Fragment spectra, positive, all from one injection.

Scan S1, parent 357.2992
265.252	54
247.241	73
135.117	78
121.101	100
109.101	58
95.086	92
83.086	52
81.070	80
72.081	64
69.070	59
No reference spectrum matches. No confident formula. Small ions: 135.117 C10H15+, 109.101 C8H13+, 95.086 C7H11+. RT 3401 s.

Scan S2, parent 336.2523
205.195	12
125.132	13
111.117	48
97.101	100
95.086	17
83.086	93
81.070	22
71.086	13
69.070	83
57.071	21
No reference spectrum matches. No confident formula. Small ions: 125.132 C9H17+, 111.117 C8H15+, 97.101 C7H13+, 95.086 C7H11+. RT 3415 s.

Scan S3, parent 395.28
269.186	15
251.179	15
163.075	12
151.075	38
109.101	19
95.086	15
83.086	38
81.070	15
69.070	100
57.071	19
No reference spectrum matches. No confident formula. Small ions: 109.101 C8H13+, 95.086 C7H11+. RT 3407 s.

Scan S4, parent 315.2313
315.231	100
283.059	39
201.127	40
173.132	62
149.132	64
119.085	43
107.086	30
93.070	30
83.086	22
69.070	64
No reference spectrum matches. No confident formula. Small ions: 173.132 C13H17+, 149.132 C11H17+, 119.085 C9H11+, 107.086 C8H11+, 93.070 C7H9+. RT 3416 s.

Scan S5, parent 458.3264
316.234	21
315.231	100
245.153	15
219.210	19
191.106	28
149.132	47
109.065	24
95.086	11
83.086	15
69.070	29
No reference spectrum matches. No confident formula. Small ions: 149.132 C11H17+, 109.065 C7H9O+, 95.086 C7H11+, 83.086 C6H11+. RT 3417 s.

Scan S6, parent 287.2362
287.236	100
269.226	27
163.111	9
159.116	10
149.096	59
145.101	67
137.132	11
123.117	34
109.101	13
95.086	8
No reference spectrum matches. No confident formula. Small ions: 163.111 C11H15O+, 159.116 C12H15+, 149.096 C10H13O+, 145.101 C11H13+, 137.132 C10H17+, 123.117 C9H15+, 109.101 C8H13+, 95.086 C7H11+. RT 3408 s.

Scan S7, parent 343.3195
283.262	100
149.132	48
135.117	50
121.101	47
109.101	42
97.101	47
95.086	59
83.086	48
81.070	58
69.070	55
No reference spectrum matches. No confident formula. Small ions: 135.117 C10H15+, 109.101 C8H13+, 97.101 C7H13+, 95.086 C7H11+. RT 3402 s.

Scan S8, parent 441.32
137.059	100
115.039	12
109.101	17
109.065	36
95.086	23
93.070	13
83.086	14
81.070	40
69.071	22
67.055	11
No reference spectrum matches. No confident formula. Small ions: 137.059 C8H9O2+, 115.039 C5H7O3+, 109.101 C8H13+, 109.065 C7H9O+, 95.086 C7H11+. RT 3404 s.

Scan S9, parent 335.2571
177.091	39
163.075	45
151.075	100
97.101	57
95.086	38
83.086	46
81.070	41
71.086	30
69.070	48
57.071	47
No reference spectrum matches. No confident formula. Small ions: 97.101 C7H13+, 95.086 C7H11+. RT 3409 s.

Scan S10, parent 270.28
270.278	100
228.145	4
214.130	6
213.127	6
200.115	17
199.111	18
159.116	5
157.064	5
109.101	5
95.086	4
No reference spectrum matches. No confident formula. RT 3402 s.

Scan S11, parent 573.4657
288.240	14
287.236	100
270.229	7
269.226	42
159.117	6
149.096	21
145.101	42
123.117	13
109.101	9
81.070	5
Possibly a dimer of the ion at 287.236. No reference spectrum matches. No confident formula. Small ions: 159.117 C12H15+, 149.096 C10H13O+, 145.101 C11H13+, 123.117 C9H15+, 109.101 C8H13+. RT 3415 s.

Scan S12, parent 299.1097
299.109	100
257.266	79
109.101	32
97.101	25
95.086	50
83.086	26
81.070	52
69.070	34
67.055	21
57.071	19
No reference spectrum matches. No confident formula. Small ions: 109.101 C8H13+, 97.101 C7H13+, 95.086 C7H11+. RT 3406 s.

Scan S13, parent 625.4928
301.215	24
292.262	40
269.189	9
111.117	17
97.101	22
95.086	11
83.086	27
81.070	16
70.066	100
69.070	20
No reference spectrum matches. No confident formula. Small ions: 111.117 C8H15+, 97.101 C7H13+, 95.086 C7H11+, 83.086 C6H11+. RT 3413 s.

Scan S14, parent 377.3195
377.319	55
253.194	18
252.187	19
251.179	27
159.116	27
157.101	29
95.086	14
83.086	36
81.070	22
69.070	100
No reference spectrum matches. No confident formula. Small ions: 159.116 C12H15+, 157.101 C12H13+, 95.086 C7H11+. RT 3406 s.

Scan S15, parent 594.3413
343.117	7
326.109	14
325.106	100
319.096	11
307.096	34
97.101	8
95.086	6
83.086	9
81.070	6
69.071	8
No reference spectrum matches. No confident formula. Small ions: 97.101 C7H13+, 95.086 C7H11+. RT 3411 s.

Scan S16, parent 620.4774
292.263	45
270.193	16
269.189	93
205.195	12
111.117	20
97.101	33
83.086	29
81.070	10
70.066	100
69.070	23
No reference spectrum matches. No confident formula. Small ions: 111.117 C8H15+, 97.101 C7H13+. RT 3411 s.

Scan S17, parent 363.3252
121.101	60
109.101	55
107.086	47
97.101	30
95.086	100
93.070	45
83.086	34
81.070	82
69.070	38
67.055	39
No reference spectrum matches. No confident formula. Small ions: 109.101 C8H13+, 107.086 C8H11+, 97.101 C7H13+, 95.086 C7H11+, 93.070 C7H9+. RT 3400 s.

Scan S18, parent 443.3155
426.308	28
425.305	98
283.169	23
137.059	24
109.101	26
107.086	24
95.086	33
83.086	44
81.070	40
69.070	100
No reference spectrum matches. No confident formula. Small ions: 137.059 C8H9O2+, 109.101 C8H13+, 107.086 C8H11+, 95.086 C7H11+. RT 3403 s.

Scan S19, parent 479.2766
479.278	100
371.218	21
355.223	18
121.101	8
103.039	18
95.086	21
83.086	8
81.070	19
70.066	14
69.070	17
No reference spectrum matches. No confident formula. Small ions: 103.039 C4H7O3+, 95.086 C7H11+. RT 3405 s.

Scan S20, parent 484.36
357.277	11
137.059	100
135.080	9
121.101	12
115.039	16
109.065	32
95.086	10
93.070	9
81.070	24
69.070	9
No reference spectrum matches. No confident formula. Small ions: 135.080 C9H11O+, 115.039 C5H7O3+, 109.065 C7H9O+, 95.086 C7H11+, 93.070 C7H9+, 81.070 C6H9+. RT 3417 s.

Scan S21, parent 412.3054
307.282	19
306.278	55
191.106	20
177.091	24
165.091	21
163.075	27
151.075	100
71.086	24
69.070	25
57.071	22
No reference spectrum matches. No confident formula. RT 3408 s.

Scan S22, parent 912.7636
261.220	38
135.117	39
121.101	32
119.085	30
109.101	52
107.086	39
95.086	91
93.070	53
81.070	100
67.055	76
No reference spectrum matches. No confident formula. Small ions: 135.117 C10H15+, 119.085 C9H11+, 109.101 C8H13+, 107.086 C8H11+, 95.086 C7H11+, 93.070 C7H9+. RT 3404 s.

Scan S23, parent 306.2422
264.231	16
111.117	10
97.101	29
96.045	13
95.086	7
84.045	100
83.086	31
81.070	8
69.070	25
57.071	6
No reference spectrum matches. No confident formula. Small ions: 111.117 C8H15+, 97.101 C7H13+, 96.045 C5H6NO+, 95.086 C7H11+, 84.045 C4H6NO+. RT 3407 s.

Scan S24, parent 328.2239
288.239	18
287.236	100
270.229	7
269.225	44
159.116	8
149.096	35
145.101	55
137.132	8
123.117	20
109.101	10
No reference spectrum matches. No confident formula. Small ions: 159.116 C12H15+, 149.096 C10H13O+, 145.101 C11H13+, 137.132 C10H17+, 123.117 C9H15+, 109.101 C8H13+. RT 3412 s.

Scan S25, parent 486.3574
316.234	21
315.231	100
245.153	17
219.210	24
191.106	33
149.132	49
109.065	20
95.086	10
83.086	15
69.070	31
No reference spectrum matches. No confident formula. Small ions: 149.132 C11H17+, 109.065 C7H9O+, 95.086 C7H11+. RT 3416 s.

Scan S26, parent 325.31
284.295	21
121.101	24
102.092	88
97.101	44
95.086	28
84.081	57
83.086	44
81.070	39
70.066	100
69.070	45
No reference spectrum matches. No confident formula. Small ions: 102.092 C5H12NO+, 97.101 C7H13+, 95.086 C7H11+. RT 3396 s.

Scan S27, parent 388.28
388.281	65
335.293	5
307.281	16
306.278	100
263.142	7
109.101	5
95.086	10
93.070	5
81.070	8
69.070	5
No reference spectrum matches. No confident formula. Small ions: 109.101 C8H13+, 95.086 C7H11+. RT 3399 s.

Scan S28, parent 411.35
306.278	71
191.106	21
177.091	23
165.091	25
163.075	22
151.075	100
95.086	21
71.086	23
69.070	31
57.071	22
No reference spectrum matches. No confident formula. Small ions: 95.086 C7H11+. RT 3410 s.

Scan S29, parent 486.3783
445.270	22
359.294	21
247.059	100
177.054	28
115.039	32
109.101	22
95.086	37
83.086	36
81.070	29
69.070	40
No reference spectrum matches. No confident formula. Small ions: 115.039 C5H7O3+, 109.101 C8H13+. RT 3408 s.

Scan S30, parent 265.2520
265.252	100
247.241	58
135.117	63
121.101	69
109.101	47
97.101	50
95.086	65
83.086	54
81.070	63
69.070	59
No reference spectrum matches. No confident formula. Small ions: 135.117 C10H15+, 109.101 C8H13+, 97.101 C7H13+, 95.086 C7H11+. RT 3403 s.

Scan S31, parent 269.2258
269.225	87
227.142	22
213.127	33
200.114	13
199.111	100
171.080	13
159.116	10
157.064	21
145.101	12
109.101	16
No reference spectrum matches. No confident formula. Small ions: 159.116 C12H15+, 145.101 C11H13+, 109.101 C8H13+. RT 3415 s.

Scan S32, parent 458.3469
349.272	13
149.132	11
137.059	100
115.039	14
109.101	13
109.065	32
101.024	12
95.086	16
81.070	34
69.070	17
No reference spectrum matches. No confident formula. Small ions: 149.132 C11H17+, 137.059 C8H9O2+, 115.039 C5H7O3+, 109.101 C8H13+, 109.065 C7H9O+, 101.024 C4H5O3+, 95.086 C7H11+. RT 3402 s.

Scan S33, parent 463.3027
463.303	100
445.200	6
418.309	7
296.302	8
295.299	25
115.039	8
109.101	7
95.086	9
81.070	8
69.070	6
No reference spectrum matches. No confident formula. Small ions: 115.039 C5H7O3+, 109.101 C8H13+, 95.086 C7H11+. RT 3405 s.

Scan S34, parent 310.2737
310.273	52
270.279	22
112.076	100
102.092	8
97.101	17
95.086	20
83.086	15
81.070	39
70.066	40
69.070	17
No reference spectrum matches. No confident formula. Small ions: 112.076 C6H10NO+, 102.092 C5H12NO+, 97.101 C7H13+, 95.086 C7H11+. RT 3397 s.

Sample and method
Sample origin: Aspergillus wentii
MS platform: Q Exactive
Dataset: FAC-MS A terreus
Repository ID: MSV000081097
